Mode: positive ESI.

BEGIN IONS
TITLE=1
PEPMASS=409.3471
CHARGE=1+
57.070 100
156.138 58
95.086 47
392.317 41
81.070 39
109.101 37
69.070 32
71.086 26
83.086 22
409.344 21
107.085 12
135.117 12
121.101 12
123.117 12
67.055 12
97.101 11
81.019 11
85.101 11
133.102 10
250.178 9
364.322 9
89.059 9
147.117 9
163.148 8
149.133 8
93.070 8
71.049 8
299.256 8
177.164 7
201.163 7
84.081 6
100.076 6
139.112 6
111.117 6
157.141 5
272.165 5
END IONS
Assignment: Tentative composition C29H45O+. Another ion of the same compound would help confirm this. Eluted at 8.8 min.
Fragment ions: m/z 57.070 C4H9+; m/z 67.055 C5H7+; m/z 69.070 C5H9+; m/z 71.049 C4H7O+; m/z 71.086 C5H11+; m/z 81.070 C6H9+; m/z 83.086 C6H11+; m/z 85.101 C6H13+; m/z 93.070 C7H9+; m/z 95.086 C7H11+; m/z 97.101 C7H13+; m/z 107.085 C8H11+; m/z 109.101 C8H13+; m/z 111.117 C8H15+; m/z 121.101 C9H13+; m/z 123.117 C9H15+; m/z 133.102 C10H13+; m/z 135.117 C10H15+; m/z 139.112 C9H15O+; m/z 147.117 C11H15+; m/z 149.133 C11H17+; m/z 163.148 C12H19+; m/z 177.164 C13H21+; m/z 201.163 C15H21+; m/z 409.344 precursor

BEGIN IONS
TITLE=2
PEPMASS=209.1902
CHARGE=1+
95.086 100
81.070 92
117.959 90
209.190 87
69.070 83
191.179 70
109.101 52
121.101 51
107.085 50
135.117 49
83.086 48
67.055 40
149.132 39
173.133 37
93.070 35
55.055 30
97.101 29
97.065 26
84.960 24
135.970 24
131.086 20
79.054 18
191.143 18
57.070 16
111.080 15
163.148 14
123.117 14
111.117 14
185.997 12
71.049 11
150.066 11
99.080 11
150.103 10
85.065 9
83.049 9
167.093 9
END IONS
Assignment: Tentatively the lipid FA 14:1 (C14H26O2, [M+H-H2O]+). Eluted at 8.8 min.
Fragment ions: m/z 55.055 C4H7+ (C10H18O lost); m/z 57.070 C4H9+ (C10H16O lost); m/z 67.055 C5H7+ (C9H18O lost); m/z 69.070 C5H9+ (C9H16O lost); m/z 71.049 C4H7O+ (C10H18 lost); m/z 79.054 C6H7+ (C8H18O lost); m/z 81.070 C6H9+ (C8H16O lost); m/z 83.049 C5H7O+ (C9H18 lost); m/z 83.086 C6H11+ (C8H14O lost); m/z 85.065 C5H9O+ (C9H16 lost); m/z 93.070 C7H9+ (C7H16O lost); m/z 95.086 C7H11+ (C7H14O lost); m/z 97.065 C6H9O+ (C8H16 lost); m/z 97.101 C7H13+ (C7H12O lost); m/z 99.080 C6H11O+ (C8H14 lost); m/z 107.085 C8H11+ (C6H14O lost); m/z 109.101 C8H13+ (C6H12O lost); m/z 111.080 C7H11O+ (C7H14 lost); m/z 111.117 C8H15+ (C6H10O lost); m/z 121.101 C9H13+ (C5H12O lost); m/z 123.117 C9H15+ (C5H10O lost); m/z 135.117 C10H15+ (C4H10O lost); m/z 149.132 C11H17+ (C3H8O lost); m/z 163.148 C12H19+ (C2H6O lost); m/z 191.179 C14H23+ (H2O lost); m/z 209.190 precursor

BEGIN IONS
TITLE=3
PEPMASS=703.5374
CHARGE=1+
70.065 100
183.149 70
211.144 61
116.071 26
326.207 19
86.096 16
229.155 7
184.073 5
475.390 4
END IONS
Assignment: Ranked ion formulas (unconfirmed): C40H71N4O6+, score 0.28. Fragments with one fitting formula: 116.071 C5H10NO2+, 86.096 C5H12N+, 70.065 C4H8N+. Eluted at 8.8 min.

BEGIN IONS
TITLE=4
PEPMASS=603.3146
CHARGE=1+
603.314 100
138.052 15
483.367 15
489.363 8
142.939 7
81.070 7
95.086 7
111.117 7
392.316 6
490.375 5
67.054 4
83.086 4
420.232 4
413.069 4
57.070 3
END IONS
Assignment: Fragments with one fitting formula: 111.117 C8H15+, 95.086 C7H11+, 83.086 C6H11+, 81.070 C6H9+, 67.054 C5H7+, 57.070 C4H9+. Eluted at 8.8 min.

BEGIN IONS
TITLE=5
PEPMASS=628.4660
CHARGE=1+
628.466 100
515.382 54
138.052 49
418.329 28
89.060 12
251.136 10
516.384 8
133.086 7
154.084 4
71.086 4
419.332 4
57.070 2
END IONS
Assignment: Fragments with one fitting formula: 133.086 C6H13O3+, 89.060 C4H9O2+, 71.086 C5H11+. Eluted at 8.9 min.

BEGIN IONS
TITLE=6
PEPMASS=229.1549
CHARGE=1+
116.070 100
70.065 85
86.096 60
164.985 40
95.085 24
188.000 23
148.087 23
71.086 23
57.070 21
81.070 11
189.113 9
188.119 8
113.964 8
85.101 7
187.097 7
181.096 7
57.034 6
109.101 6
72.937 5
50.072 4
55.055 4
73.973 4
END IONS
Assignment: Ion C11H21N2O3+, likely [M+H]+ of C11H20N2O3; structure open. Likely class: Carboxylic acids and derivatives. Eluted at 9.0 min.
Fragment ions: m/z 55.055 C4H7+ (C7H14N2O3 lost); m/z 57.034 C3H5O+ (C8H16N2O2 lost); m/z 57.070 C4H9+ (C7H12N2O3 lost); m/z 70.065 C4H8N+ (C7H13NO3 lost); m/z 71.086 C5H11+ (C6H10N2O3 lost); m/z 81.070 C6H9+ (C5H12N2O3 lost); m/z 85.101 C6H13+ (C5H8N2O3 lost); m/z 86.096 C5H12N+ (C6H9NO3 lost); m/z 95.085 C7H11+ (C4H10N2O3 lost); m/z 109.101 C8H13+ (C3H8N2O3 lost); m/z 116.070 C5H10NO2+ (C6H11NO lost); m/z 181.096 C9H13N2O2+ (C2H8O lost)
Structure candidates for C11H20N2O3 [M+H]+, most likely first: Leucylproline, CC(C)CC(N)C(=O)N1CCCC1C(=O)O: 13%; H-Ile-Pro-OH, CCC(C)C(N)C(=O)N1CCCC1C(=O)O: 5%; not listed: 82%

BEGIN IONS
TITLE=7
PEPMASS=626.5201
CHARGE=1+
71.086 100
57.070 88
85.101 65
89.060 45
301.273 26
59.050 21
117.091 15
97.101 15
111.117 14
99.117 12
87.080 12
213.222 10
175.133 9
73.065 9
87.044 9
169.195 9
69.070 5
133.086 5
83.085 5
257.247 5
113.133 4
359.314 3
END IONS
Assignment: Tentatively CCCCCCCCCCCCCCOCC(C)OCC(C)OCC(C)OCCOCCOCCOCCOCCO or a related isomer (C33H68O9, [M+NH4]+). Likely class: Organooxygen compounds. Eluted at 9.0 min.
Fragment ions: m/z 57.070 C4H9+; m/z 59.050 C3H7O+; m/z 69.070 C5H9+; m/z 71.086 C5H11+; m/z 73.065 C4H9O+; m/z 83.085 C6H11+; m/z 85.101 C6H13+; m/z 87.044 C4H7O2+; m/z 87.080 C5H11O+; m/z 97.101 C7H13+; m/z 99.117 C7H15+; m/z 111.117 C8H15+; m/z 113.133 C8H17+; m/z 117.091 C6H13O2+; m/z 169.195 C12H25+; m/z 175.133 C9H19O3+; m/z 213.222 C14H29O+; m/z 257.247 C16H33O2+; m/z 301.273 C18H37O3+

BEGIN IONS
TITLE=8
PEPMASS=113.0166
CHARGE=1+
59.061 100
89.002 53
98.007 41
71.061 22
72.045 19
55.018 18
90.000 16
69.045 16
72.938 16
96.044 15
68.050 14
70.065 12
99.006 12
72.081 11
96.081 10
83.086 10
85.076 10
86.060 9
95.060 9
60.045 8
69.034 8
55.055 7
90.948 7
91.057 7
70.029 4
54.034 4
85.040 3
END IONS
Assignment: No confident match or formula. Eluted at 9.0 min.

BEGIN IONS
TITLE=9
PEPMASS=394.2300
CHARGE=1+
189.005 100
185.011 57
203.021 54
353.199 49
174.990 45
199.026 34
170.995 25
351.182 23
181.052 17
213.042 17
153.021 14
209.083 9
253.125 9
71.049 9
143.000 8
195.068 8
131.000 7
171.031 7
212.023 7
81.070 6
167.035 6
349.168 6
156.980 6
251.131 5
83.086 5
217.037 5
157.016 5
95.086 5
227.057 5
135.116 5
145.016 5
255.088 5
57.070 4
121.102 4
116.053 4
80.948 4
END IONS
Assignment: Fragments with one fitting formula: 95.086 C7H11+, 83.086 C6H11+, 81.070 C6H9+, 71.049 C4H7O+. Eluted at 9.0 min.

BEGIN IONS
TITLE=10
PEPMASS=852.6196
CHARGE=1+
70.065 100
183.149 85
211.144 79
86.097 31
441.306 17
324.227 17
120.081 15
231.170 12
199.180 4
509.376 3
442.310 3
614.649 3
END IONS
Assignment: Fragments with one fitting formula: 120.081 C8H10N+, 86.097 C5H12N+, 70.065 C4H8N+. Eluted at 9.0 min.

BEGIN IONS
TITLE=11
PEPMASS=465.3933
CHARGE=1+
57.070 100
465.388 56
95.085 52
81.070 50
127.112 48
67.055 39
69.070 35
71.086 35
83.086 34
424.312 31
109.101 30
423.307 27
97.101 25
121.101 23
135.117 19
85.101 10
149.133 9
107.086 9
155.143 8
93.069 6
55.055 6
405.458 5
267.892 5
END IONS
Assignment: Ranked ion formulas (unconfirmed): C29H53O4+, score 0.85. If C29H53O4+: fragments: 155.143 C10H19O+, 149.133 C11H17+, 135.117 C10H15+, 127.112 C8H15O+, 121.101 C9H13+, 109.101 C8H13+, 107.086 C8H11+, 97.101 C7H13+, 95.085 C7H11+, 93.069 C7H9+, 85.101 C6H13+, 83.086 C6H11+, 81.070 C6H9+, 71.086 C5H11+, 69.070 C5H9+, 67.055 C5H7+, 57.070 C4H9+, 55.055 C4H7+. Eluted at 9.1 min.

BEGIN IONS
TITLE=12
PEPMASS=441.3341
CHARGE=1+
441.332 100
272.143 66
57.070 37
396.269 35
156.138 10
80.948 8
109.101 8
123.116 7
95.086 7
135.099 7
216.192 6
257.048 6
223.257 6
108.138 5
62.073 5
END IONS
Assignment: Fragments with one fitting formula: 156.138 C9H18NO+, 123.116 C9H15+, 109.101 C8H13+, 95.086 C7H11+, 57.070 C4H9+. Eluted at 9.2 min.

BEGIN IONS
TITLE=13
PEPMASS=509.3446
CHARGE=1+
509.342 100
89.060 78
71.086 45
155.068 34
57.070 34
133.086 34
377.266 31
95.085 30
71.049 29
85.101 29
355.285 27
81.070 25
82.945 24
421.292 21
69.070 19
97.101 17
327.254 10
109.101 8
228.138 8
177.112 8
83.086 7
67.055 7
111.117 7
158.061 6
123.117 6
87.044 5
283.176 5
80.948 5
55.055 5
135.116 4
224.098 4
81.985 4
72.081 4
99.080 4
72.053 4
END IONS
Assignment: Ranked ion formulas (unconfirmed): C27H50NaO7+, score 0.25. Fragments with one fitting formula: 133.086 C6H13O3+, 123.117 C9H15+, 111.117 C8H15+, 109.101 C8H13+, 99.080 C6H11O+, 97.101 C7H13+, 95.085 C7H11+, 89.060 C4H9O2+, 87.044 C4H7O2+, 85.101 C6H13+, 83.086 C6H11+, 81.070 C6H9+, 72.081 C4H10N+, 71.086 C5H11+, 71.049 C4H7O+, 69.070 C5H9+, 67.055 C5H7+, 57.070 C4H9+, 55.055 C4H7+. Eluted at 9.2 min.

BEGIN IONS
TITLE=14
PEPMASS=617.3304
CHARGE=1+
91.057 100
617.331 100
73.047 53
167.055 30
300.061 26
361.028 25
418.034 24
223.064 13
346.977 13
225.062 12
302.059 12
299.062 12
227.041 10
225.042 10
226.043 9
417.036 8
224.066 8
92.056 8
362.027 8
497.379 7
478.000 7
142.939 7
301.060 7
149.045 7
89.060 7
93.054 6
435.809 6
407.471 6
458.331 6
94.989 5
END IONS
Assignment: Fragments with one fitting formula: 93.054 C3H9O3+, 89.060 C4H9O2+. Eluted at 9.2 min.

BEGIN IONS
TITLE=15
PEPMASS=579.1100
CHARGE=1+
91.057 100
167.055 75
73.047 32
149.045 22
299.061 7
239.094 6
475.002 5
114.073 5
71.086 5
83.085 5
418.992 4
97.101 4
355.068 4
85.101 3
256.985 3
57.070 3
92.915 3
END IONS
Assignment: Likely siloxane background ion. Eluted at 9.2 min.

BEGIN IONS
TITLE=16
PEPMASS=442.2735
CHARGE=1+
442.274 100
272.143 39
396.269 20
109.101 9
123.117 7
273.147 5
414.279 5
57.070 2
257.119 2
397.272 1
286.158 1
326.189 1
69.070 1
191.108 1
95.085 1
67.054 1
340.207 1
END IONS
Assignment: Ranked ion formulas (unconfirmed): C30H36NO2+, score 0.57; C22H40N3O4S+, score 0.43. If C30H36NO2+: main product ions: 414.279 C29H36NO+, 396.269 C29H34N+, 272.143 C20H18N+, 123.117 C9H15+, 109.101 C8H13+, 57.070 C4H9+. Losses from the precursor: CO to 414.279, CH2O2 to 396.269. Eluted at 9.2 min.

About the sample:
Source given for the study: food fermentation metagenome
Mass spectrometer: Q Exactive
Preparation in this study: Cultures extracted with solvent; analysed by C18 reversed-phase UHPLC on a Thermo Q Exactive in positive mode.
Method: C18 RP-UHPLC positive, Q Exactive
Study: cheese cultures - Jan 2018
Tags: cheese, bacteria, fungi, untargeted
